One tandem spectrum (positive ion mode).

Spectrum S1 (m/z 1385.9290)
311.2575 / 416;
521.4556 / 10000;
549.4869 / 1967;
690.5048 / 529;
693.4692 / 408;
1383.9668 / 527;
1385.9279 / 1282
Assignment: Composition C72H139O20P2+; not identified further. Another ion of the same compound would help confirm this. Much of the strong signal is not assigned to this ion. It comes off at 1058 s.

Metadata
Source: Pseudoalteromonas
Instrument: impact II
Preparation in this study: Cultures on agar or in broth extracted with 2:2:1 MeOH:EtOAc:H2O, wet or lyophilized; LC-MS/MS on a Bruker impact II QTOF.
Extract: Lyophilized
Medium: broth
Strain: Cnat-2-18
Title: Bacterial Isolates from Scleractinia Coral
